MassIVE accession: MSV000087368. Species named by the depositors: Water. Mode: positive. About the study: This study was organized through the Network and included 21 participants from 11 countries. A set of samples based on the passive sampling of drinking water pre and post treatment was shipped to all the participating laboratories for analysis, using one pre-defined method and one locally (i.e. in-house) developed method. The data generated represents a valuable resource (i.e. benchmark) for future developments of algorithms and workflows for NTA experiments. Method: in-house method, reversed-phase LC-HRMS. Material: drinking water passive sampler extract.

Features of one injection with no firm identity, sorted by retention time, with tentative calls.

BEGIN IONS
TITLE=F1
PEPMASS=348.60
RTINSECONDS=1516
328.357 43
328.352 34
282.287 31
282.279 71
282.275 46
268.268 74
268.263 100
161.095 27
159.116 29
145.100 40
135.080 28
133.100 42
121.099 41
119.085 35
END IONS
By mass alone: 135.080 C9H11O+. Formula: undetermined. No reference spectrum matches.

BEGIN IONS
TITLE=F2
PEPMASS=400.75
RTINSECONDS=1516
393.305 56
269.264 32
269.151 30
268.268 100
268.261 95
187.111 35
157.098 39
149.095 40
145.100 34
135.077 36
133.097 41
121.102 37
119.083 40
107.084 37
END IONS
Formula: undetermined. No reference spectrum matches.

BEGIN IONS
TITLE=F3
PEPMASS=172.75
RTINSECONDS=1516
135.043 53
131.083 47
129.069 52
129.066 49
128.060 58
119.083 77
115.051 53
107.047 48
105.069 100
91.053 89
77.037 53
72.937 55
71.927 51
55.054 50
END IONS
Formula: undetermined. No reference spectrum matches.

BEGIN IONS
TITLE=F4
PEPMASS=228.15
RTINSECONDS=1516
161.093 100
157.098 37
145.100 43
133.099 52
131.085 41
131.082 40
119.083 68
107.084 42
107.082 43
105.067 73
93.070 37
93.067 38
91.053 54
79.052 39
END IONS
By mass alone: 107.082 C3H11N2O2+, 93.070 C7H9+. Formula: undetermined. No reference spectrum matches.

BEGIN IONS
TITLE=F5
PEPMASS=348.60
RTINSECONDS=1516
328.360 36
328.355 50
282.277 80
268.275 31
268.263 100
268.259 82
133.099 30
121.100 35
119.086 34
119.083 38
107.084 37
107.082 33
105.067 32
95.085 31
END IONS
By mass alone: 107.082 C3H11N2O2+. Formula: undetermined. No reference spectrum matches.

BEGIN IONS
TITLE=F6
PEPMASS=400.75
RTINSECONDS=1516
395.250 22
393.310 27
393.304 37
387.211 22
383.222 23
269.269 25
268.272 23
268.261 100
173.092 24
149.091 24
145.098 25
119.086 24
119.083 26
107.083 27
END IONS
By mass alone: 173.092 C7H13N2O3+. Formula: undetermined. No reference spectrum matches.

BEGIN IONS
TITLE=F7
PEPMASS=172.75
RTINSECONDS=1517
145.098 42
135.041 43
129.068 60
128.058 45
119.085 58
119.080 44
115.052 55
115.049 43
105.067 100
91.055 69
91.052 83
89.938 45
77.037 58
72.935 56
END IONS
Formula: undetermined. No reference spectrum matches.

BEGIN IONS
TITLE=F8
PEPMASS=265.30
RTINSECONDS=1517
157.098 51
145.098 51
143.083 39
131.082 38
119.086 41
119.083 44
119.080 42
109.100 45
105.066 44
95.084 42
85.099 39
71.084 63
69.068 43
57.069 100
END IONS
Formula: undetermined. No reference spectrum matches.

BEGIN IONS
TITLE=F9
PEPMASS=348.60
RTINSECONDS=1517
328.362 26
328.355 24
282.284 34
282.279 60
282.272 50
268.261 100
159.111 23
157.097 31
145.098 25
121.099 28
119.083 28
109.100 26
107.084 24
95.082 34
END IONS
Formula: undetermined. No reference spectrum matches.

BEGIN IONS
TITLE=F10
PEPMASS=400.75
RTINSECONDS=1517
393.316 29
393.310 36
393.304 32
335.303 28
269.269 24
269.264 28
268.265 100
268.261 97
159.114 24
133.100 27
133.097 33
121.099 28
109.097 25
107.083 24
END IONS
Formula: undetermined. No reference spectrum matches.

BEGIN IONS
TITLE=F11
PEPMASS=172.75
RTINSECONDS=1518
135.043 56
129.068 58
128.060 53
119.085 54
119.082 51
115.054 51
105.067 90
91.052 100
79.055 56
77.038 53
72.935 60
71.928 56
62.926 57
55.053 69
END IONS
Formula: undetermined. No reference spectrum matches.

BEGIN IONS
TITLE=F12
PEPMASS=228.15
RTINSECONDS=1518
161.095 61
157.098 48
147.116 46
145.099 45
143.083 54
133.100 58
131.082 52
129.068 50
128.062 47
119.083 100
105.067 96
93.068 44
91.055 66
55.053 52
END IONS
By mass alone: 91.055 C7H7+. Often a marker: 91.055 (benzyl or tropylium); isomers are possible. Formula: undetermined. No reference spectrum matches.

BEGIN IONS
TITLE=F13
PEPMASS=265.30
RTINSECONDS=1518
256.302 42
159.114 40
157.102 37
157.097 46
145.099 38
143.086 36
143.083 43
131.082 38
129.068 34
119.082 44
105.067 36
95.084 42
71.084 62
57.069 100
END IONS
Formula: undetermined. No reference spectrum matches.

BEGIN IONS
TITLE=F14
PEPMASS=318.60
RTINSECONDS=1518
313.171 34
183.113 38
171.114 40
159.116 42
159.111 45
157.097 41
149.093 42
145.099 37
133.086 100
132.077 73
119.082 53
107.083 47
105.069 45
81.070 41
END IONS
By mass alone: 81.070 C6H9+. Formula: undetermined. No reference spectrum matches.

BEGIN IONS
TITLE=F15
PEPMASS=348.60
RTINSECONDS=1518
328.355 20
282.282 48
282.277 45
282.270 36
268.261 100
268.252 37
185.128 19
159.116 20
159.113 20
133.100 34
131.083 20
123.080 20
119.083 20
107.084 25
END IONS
Formula: undetermined. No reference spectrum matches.
